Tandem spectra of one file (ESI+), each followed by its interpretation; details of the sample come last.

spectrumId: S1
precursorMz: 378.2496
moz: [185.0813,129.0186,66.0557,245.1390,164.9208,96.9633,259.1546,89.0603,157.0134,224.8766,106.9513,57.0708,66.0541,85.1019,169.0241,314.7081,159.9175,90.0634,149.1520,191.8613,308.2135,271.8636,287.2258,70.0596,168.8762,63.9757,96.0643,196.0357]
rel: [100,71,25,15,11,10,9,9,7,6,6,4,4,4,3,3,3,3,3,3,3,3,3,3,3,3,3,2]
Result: [M+NH4]+ of C18H32O7, probably Tributyl citrate, CCCCOC(=O)CC(O)(CC(=O)OCCCC)C(=O)OCCCC. tR 753 s. Collision energy 27.5.
Peak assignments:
- 259.1546 C13H23O5+
- 245.1390 C12H21O5+ (*C(O)(CC(=O)OCCCC)C(=O)OCCCC)
- 185.0813 C9H13O4+
- 157.0134 C6H5O5+
- 129.0186 C5H5O4+
- 89.0603 C4H9O2+
Chance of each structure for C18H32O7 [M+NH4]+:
- Tributyl citrate, CCCCOC(=O)CC(O)(CC(=O)OCCCC)C(=O)OCCCC: 70%
- tris(2-methylpropyl) 2-hydroxypropane-1,2,3-tricarboxylate, CC(C)COC(=O)CC(O)(CC(=O)OCC(C)C)C(=O)OCC(C)C: 5%
- dibutyl 2-(1-butylperoxyethenyl)-2-hydroxybutanedioate, C=C(OOCCCC)C(O)(CC(=O)OCCCC)C(=O)OCCCC: 3%
- none of these: 22%

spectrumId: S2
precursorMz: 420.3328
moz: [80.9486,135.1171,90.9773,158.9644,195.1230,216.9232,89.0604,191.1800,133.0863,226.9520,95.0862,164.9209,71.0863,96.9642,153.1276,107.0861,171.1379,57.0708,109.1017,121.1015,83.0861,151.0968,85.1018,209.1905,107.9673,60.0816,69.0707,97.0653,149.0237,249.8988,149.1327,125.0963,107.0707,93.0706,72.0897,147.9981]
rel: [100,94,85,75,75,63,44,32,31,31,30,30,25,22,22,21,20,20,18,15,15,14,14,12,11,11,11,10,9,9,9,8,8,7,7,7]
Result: Best ion formula, uncertain: C22H46NO6+. tR 751 s. Collision energy 27.5.
Peak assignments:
- 209.1905 C14H25O+
- 195.1230 C8H19O5+
- 191.1800 C14H23+
- 171.1379 C10H19O2+
- 153.1276 C10H17O+
- 151.0968 C6H15O4+
- 125.0963 C8H13O+
- 109.1017 C8H13+
- 107.0861 C8H11+
- 107.0707 C4H11O3+
- 97.0653 C6H9O+
- 95.0862 C7H11+
- 93.0706 C7H9+
- 85.1018 C6H13+
- 83.0861 C6H11+
- 71.0863 C5H11+
- 69.0707 C5H9+
- 57.0708 C4H9+

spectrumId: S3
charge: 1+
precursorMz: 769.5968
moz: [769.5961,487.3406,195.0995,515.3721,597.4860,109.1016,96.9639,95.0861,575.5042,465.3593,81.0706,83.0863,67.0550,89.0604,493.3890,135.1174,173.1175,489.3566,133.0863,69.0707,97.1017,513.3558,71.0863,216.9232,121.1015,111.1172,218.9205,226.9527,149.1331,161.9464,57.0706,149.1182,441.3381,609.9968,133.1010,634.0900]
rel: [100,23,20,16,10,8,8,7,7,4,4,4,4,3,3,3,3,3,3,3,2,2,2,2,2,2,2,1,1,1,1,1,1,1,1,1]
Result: Best ion formula, uncertain: C46H82NaO7+. tR 759 s. Collision energy 27.5.
Peak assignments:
- 769.5961 C46H82NaO7+ precursor
- 597.4860 C37H66NaO4+
- 515.3721 C30H52NaO5+
- 513.3558 C30H50NaO5+
- 493.3890 C28H54NaO5+
- 489.3566 C28H50NaO5+
- 487.3406 C28H48NaO5+
- 465.3593 C28H49O5+
- 441.3381 C29H45O3+
- 195.0995 C9H16NaO3+
- 173.1175 C9H17O3+
- 133.1010 C10H13+
- 111.1172 C8H15+
- 109.1016 C8H13+
- 97.1017 C7H13+
- 95.0861 C7H11+
- 83.0863 C6H11+
- 81.0706 C6H9+
- 71.0863 C5H11+
- 69.0707 C5H9+
- 67.0550 C5H7+
- 57.0706 C4H9+

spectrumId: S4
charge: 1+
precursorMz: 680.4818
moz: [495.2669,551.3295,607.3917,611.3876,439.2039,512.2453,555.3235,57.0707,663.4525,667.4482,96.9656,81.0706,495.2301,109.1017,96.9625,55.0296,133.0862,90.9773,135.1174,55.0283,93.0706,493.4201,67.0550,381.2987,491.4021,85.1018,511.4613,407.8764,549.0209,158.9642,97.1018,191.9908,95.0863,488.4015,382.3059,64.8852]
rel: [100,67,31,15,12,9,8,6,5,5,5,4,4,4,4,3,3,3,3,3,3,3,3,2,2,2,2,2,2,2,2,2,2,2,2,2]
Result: Tentatively Tris(2,4-di-tert-butylphenyl)phosphate, CC(C)(C)c1ccc(OP(=O)(Oc2ccc(C(C)(C)C)cc2C(C)(C)C)Oc2ccc(C(C)(C)C)cc2C(C)(C)C)c(C(C)(C)C)c1 or a related isomer (C42H63O4P, [M+NH4]+). Likely class: Organic phosphoric acids and derivatives. tR 758 s. Collision energy 27.5.
Peak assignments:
- 551.3295 C34H48O4P+
- 495.2669 C30H40O4P+
- 439.2039 C26H32O4P+
- 81.0706 C6H9+
- 57.0707 C4H9+
Chance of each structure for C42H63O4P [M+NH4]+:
- Tris(2,4-di-tert-butylphenyl)phosphate, CC(C)(C)c1ccc(OP(=O)(Oc2ccc(C(C)(C)C)cc2C(C)(C)C)Oc2ccc(C(C)(C)C)cc2C(C)(C)C)c(C(C)(C)C)c1: 31%
- none of these: 69%

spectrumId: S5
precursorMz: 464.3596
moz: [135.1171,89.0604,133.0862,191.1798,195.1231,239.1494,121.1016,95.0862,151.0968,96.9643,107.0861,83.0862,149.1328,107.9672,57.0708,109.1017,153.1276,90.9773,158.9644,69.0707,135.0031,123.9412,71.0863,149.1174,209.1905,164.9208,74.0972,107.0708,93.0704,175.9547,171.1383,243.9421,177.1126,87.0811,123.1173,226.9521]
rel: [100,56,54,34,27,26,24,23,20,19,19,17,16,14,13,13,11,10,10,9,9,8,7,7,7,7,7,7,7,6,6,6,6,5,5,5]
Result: Best ion formula, uncertain: C24H50NO7+. This spectrum alone may not be enough to confirm it. tR 753 s. Collision energy 27.5.
Peak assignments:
- 239.1494 C10H23O6+
- 209.1905 C14H25O+
- 195.1231 C8H19O5+
- 191.1798 C14H23+
- 171.1383 C10H19O2+
- 153.1276 C10H17O+
- 151.0968 C6H15O4+
- 109.1017 C8H13+
- 107.0861 C8H11+
- 107.0708 C4H11O3+
- 95.0862 C7H11+
- 93.0704 C7H9+
- 87.0811 C5H11O+
- 83.0862 C6H11+
- 71.0863 C5H11+
- 69.0707 C5H9+
- 57.0708 C4H9+
Chance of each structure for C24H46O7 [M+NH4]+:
- Tetraethylene glycol di(2-ethylhexanoate), CCCCC(CC)C(=O)OCCOCCOCCOCCOC(=O)C(CC)CCCC: 48%
- 2-[2-[2-(2-octanoyloxyethoxy)ethoxy]ethoxy]ethyl octanoate, CCCCCCCC(=O)OCCOCCOCCOCCOC(=O)CCCCCCC: 3%
- none of these: 49%

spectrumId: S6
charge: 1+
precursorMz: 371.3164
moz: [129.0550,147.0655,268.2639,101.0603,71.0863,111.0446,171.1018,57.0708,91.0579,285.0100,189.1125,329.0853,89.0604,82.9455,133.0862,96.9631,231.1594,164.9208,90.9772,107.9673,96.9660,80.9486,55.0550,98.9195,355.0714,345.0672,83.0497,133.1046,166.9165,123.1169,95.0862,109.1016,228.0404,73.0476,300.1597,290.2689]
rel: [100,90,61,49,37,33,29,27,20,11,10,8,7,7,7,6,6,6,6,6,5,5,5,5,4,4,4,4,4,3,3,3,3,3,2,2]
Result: [M+H]+ of C22H42O4; best candidate, uncertain: Di(2-ethylhexyl) adipate, CCCCC(CC)COC(=O)CCCCC(=O)OCC(CC)CCCC. The spectrum may be mixed. tR 751 s. Collision energy 27.5.
Peak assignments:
- 231.1594 C12H23O4+
- 189.1125 C9H17O4+
- 171.1018 C9H15O3+
- 147.0655 C6H11O4+
- 129.0550 C6H9O3+
- 111.0446 C6H7O2+
- 101.0603 C5H9O2+
- 83.0497 C5H7O+
- 71.0863 C5H11+
- 57.0708 C4H9+
- 55.0550 C4H7+
Chance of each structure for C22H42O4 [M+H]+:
- Di(2-ethylhexyl) adipate, CCCCC(CC)COC(=O)CCCCC(=O)OCC(CC)CCCC: 68%
- Dioctyl adipate, CCCCCCCCOC(=O)CCCCC(=O)OCCCCCCCC: 8%
- none of these: 24%

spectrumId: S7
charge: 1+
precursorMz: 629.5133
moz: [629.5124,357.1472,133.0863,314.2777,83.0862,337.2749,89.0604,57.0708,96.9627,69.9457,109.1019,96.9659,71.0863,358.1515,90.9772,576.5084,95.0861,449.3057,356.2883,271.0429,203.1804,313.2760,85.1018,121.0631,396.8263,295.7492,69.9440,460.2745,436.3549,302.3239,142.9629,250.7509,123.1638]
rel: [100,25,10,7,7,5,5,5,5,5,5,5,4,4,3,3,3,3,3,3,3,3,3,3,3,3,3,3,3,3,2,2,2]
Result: The ion is C38H70NaO5+. Another ion of the same compound would help confirm this. tR 760 s. Collision energy 27.5.

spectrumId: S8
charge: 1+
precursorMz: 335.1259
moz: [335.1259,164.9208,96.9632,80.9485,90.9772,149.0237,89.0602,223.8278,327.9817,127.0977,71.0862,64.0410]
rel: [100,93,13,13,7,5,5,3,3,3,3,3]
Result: The ion is C19H20NaO4+. Another ion of the same compound would help confirm this. Much of the strong signal is not assigned to this ion. tR 761 s. Collision energy 27.5.

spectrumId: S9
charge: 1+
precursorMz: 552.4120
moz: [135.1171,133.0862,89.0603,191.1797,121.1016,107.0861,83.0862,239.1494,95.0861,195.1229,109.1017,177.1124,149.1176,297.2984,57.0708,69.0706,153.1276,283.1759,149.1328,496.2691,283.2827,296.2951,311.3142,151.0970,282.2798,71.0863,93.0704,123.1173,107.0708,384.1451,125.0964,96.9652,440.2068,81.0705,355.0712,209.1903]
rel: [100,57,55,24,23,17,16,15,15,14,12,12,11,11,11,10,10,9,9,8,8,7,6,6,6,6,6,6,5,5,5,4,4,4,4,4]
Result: Best ion formula, uncertain: C28H58NO9+. tR 752 s. Collision energy 27.5.
Peak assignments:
- 283.1759 C12H27O7+
- 282.2798 C18H36NO+
- 239.1494 C10H23O6+
- 209.1903 C14H25O+
- 195.1229 C8H19O5+
- 191.1797 C14H23+
- 177.1124 C8H17O4+
- 153.1276 C10H17O+
- 151.0970 C6H15O4+
- 133.0862 C6H13O3+
- 125.0964 C8H13O+
- 109.1017 C8H13+
- 107.0861 C8H11+
- 107.0708 C4H11O3+
- 95.0861 C7H11+
- 93.0704 C7H9+
- 89.0603 C4H9O2+
- 83.0862 C6H11+
- 81.0705 C6H9+
- 71.0863 C5H11+
- 69.0706 C5H9+
- 57.0708 C4H9+

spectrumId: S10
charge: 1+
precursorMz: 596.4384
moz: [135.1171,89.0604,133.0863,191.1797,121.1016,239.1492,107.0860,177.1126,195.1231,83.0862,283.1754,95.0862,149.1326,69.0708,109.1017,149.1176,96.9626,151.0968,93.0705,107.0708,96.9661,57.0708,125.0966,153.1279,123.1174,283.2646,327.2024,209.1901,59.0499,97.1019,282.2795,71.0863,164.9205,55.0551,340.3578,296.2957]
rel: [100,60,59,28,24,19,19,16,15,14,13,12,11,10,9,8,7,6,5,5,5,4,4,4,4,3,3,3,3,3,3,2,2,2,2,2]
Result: Best ion formula, uncertain: C30H62NO10+. tR 758 s. Collision energy 27.5.
Peak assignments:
- 283.1754 C12H27O7+
- 239.1492 C10H23O6+
- 195.1231 C8H19O5+
- 191.1797 C14H23+
- 177.1126 C8H17O4+
- 151.0968 C6H15O4+
- 133.0863 C6H13O3+
- 109.1017 C8H13+
- 107.0860 C8H11+
- 107.0708 C4H11O3+
- 95.0862 C7H11+
- 93.0705 C7H9+
- 89.0604 C4H9O2+
- 83.0862 C6H11+
- 69.0708 C5H9+
- 57.0708 C4H9+

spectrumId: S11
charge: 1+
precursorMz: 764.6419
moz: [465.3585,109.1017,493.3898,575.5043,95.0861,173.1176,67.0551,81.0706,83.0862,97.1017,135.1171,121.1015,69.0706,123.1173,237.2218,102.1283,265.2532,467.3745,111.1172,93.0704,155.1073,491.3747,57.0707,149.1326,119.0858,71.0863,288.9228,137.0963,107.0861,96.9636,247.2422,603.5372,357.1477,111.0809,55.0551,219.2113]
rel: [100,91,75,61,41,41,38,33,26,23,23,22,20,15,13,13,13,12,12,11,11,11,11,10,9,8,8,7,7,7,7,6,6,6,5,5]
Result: Likely formula C46H82O7 ([M+NH4]+, ion C46H86NO7+). Likely class: Glycerolipids. tR 757 s. Collision energy 27.5.
Peak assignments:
- 603.5372 C39H71O4+
- 575.5043 C37H67O4+
- 493.3898 C30H53O5+
- 491.3747 C30H51O5+
- 467.3745 C28H51O5+
- 465.3585 C28H49O5+
- 265.2532 C18H33O+
- 237.2218 C16H29O+
- 219.2113 C16H27+
- 173.1176 C9H17O3+
- 155.1073 C9H15O2+
- 137.0963 C9H13O+
- 119.0858 C9H11+
- 111.1172 C8H15+
- 111.0809 C7H11O+
- 109.1017 C8H13+
- 107.0861 C8H11+
- 97.1017 C7H13+
- 95.0861 C7H11+
- 93.0704 C7H9+
- 83.0862 C6H11+
- 81.0706 C6H9+
- 71.0863 C5H11+
- 69.0706 C5H9+
- 67.0551 C5H7+
- 57.0707 C4H9+
- 55.0551 C4H7+

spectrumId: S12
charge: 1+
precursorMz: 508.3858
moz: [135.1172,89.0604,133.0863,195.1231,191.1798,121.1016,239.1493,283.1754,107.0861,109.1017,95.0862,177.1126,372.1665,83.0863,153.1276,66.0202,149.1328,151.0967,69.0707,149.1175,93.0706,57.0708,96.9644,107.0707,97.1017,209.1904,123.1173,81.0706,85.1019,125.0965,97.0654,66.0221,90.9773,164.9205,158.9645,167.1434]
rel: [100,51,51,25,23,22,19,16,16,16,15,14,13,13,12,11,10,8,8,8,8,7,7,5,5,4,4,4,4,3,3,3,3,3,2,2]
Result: Likely formula C26H50O8 ([M+NH4]+, ion C26H54NO8+). tR 761 s. Collision energy 27.5.
Peak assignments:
- 283.1754 C12H27O7+
- 239.1493 C10H23O6+
- 209.1904 C14H25O+
- 195.1231 C8H19O5+
- 191.1798 C14H23+
- 177.1126 C8H17O4+
- 153.1276 C10H17O+
- 151.0967 C6H15O4+
- 133.0863 C6H13O3+
- 109.1017 C8H13+
- 107.0861 C8H11+
- 107.0707 C4H11O3+
- 97.1017 C7H13+
- 95.0862 C7H11+
- 93.0706 C7H9+
- 89.0604 C4H9O2+
- 83.0863 C6H11+
- 69.0707 C5H9+
- 57.0708 C4H9+

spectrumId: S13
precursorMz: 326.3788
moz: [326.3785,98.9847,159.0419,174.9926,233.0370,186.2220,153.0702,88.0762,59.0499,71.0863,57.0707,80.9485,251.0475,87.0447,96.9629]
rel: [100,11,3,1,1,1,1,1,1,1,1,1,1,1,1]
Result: Best ion formula, uncertain: C22H48N+. tR 753 s. Collision energy 27.5.

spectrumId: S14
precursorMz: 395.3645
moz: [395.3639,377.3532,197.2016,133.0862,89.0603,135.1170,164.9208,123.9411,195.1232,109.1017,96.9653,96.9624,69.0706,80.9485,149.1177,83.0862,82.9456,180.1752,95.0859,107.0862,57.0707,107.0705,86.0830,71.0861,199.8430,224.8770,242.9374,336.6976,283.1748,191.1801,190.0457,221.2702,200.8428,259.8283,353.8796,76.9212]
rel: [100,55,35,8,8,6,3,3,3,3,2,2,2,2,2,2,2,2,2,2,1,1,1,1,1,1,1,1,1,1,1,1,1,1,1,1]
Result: Best ion formula, uncertain: C24H47N2O2+. tR 752 s. Collision energy 27.5.
Peak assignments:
- 395.3639 C24H47N2O2+ precursor
- 377.3532 C24H45N2O+ (H2O lost)
- 197.2016 C12H25N2+
- 109.1017 C8H13+
- 69.0706 C5H9+
Chance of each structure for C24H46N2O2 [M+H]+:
- 1,14-diazacyclohexacosane-2,15-dione, O=C1CCCCCCCCCCCNC(=O)CCCCCCCCCCCN1: 35%
- none of these: 65%

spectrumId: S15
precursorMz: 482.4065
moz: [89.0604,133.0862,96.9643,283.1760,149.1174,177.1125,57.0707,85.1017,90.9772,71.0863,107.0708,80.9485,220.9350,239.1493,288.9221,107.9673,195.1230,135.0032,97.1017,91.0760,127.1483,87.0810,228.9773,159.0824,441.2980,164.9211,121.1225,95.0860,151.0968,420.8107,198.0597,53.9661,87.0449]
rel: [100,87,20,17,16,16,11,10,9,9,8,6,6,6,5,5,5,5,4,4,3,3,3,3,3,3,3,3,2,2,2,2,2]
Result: Likely formula C25H52O7 ([M+NH4]+, ion C25H56NO7+). Likely class: Organooxygen compounds. tR 754 s. Collision energy 27.5.
Peak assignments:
- 283.1760 C12H27O7+
- 239.1493 C10H23O6+
- 195.1230 C8H19O5+
- 107.0708 C4H11O3+
- 85.1017 C6H13+
- 71.0863 C5H11+
- 57.0707 C4H9+
Chance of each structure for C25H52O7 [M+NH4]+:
- CCCCCCCCCCCCCOCCOCCOCCOCCOCCOCCO: 23%
- CCCCCCCCCCCC(C)OCCOCCOCCOCCOCCOCCO (in silico): 8%
- none of these: 69%

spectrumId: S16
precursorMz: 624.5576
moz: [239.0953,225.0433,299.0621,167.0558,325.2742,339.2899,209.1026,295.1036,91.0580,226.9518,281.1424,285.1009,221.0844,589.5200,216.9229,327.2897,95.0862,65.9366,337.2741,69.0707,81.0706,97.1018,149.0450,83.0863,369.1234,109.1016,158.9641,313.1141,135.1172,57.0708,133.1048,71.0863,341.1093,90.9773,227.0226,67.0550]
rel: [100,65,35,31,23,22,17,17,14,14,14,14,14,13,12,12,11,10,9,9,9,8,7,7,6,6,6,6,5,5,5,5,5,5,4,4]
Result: The ion is C38H74NO5+. The spectrum may be mixed. tR 759 s. Collision energy 27.5.

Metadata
Sample origin: Homo sapiens
MS platform: Thermo Q Exactive Orbitrap
Preparation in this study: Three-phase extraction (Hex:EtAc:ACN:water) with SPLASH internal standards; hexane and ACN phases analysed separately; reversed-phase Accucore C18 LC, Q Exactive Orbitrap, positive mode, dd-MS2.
Extract: hexane phase (neutral lipids)
Material: adipose tissue
Clinical group: healthy
Sample metadata: sample source: Gluteal WAT; extraction phase: HEX
Title: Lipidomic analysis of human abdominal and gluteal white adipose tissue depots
